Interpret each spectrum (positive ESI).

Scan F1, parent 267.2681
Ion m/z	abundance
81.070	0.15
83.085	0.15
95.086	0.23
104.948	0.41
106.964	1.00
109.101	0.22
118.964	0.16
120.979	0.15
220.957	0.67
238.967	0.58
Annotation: Ion formula probably C18H35O+. Much of the strong signal is not assigned to this ion. The spectrum may be mixed. Eluted at 1010 s. CE 32.

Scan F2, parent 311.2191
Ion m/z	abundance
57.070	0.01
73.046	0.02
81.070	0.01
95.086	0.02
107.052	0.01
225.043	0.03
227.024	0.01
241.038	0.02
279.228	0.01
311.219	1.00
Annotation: Ion formula probably C16H32NaO4+. This scan alone may not settle the call. Eluted at 1010 s. CE 32.

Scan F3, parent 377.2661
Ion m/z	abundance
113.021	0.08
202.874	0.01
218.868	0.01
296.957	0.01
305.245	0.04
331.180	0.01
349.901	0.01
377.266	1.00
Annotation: A weak lead: FA 18:1 ester of lactic acid, C21H38O4, [M+Na]+. Confidence 0.60. Eluted at 1008 s. CE 32.
Peak assignments: m/z 377.266 C21H38NaO4+ (precursor) | m/z 305.245 C18H34NaO2+ loss of C3H4O2 | m/z 113.021 C3H6NaO3+

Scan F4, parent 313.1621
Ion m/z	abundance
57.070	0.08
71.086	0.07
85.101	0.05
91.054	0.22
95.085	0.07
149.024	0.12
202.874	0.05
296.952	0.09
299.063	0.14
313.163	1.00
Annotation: Fragments with one fitting formula: 95.085 C7H11+, 91.054 C7H7+, 85.101 C6H13+, 71.086 C5H11+, 57.070 C4H9+. Often a marker: 91.054 (benzyl or tropylium); isomers are possible. The spectrum may be mixed. Eluted at 1010 s. CE 32.

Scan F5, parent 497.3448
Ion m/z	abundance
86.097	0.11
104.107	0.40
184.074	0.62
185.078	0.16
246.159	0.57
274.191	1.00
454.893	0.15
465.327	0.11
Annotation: Fragments with one fitting formula: 104.107 C5H14NO+, 86.097 C5H12N+. Often a marker: 104.107 (choline); isomers are possible. The spectrum may be mixed. Eluted at 1008 s. CE 32.

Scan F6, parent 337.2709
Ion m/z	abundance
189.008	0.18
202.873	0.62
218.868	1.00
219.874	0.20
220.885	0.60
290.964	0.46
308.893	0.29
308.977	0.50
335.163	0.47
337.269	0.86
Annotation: No confident match or formula. The spectrum may be mixed. Eluted at 1007 s. CE 32.

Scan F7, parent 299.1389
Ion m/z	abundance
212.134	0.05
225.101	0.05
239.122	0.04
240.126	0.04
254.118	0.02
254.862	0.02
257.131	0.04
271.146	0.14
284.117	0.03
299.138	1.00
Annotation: Composition C17H19N2O3+; not identified further. This scan alone may not settle the call. The spectrum may be mixed. Eluted at 1009 s. CE 32.

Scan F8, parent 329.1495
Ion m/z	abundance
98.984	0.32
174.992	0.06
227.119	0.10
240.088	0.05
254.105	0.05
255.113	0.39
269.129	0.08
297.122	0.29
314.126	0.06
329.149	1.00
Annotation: Likely metal adduct ion. Confidence 0.52. The spectrum may be mixed. Eluted at 1009 s. CE 32.

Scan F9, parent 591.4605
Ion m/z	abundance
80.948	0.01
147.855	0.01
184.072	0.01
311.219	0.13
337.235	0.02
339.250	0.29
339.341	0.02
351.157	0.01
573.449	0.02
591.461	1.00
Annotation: Ion formula probably C34H64NaO6+. Confidence 0.61. Eluted at 1010 s. CE 32.
Peak assignments: m/z 591.461 C34H64NaO6+ (precursor) | m/z 573.449 C34H62NaO5+ loss of H2O | m/z 339.250 C18H36NaO4+ | m/z 337.235 C18H34NaO4+ | m/z 311.219 C16H32NaO4+

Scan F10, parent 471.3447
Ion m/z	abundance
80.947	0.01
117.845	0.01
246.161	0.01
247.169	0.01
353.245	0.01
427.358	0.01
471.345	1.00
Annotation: Ion formula probably C28H48NaO4+. This scan alone may not settle the call. Confidence 0.69. Eluted at 1010 s. CE 32.
Peak assignments: m/z 471.345 C28H48NaO4+ (precursor) | m/z 353.245 C22H34NaO2+ loss of C6H14O2 | m/z 247.169 C16H23O2+ | m/z 246.161 C16H22O2+•

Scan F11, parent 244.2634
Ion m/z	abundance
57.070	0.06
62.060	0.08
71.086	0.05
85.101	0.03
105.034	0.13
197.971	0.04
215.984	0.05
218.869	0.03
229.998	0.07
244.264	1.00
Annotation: Ion C15H34NO+, likely [M+H]+ of C15H33NO; structure open. Eluted at 1008 s. CE 32.

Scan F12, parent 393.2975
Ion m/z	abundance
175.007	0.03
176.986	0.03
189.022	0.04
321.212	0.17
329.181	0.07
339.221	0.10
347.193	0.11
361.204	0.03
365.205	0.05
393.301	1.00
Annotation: Unassigned. Eluted at 1008 s. CE 32.

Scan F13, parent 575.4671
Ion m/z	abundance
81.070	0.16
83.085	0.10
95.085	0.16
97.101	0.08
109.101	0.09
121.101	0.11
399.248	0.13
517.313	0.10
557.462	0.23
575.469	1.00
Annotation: Composition C36H63O5+; not identified further. Confidence 0.97. Eluted at 1009 s. CE 32.
Peak assignments: m/z 575.469 C36H63O5+ (precursor) | m/z 121.101 C9H13+ | m/z 109.101 C8H13+ | m/z 97.101 C7H13+ | m/z 95.085 C7H11+ | m/z 83.085 C6H11+ | m/z 81.070 C6H9+

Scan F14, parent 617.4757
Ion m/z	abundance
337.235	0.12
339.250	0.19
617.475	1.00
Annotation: Ion formula probably C36H66NaO6+. Confidence 0.60. Eluted at 1011 s. CE 32.
Peak assignments: m/z 617.475 C36H66NaO6+ (precursor) | m/z 339.250 C18H36NaO4+ | m/z 337.235 C18H34NaO4+

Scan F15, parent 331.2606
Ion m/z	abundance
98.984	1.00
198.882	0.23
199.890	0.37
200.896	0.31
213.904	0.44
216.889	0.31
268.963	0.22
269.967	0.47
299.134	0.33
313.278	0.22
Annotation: Unassigned. The spectrum may be mixed. Eluted at 1010 s. CE 32.

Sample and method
Source: Homo sapiens
Instrument: Thermo Q Exactive HF-X Orbitrap
Sample: run type: standard; material: NIST SRM 1950 blood plasma; chromatography: Reversed phase; Acquity UPLC HSS T3 C18 (100 x 2.1mm, 1.8um)
Dataset: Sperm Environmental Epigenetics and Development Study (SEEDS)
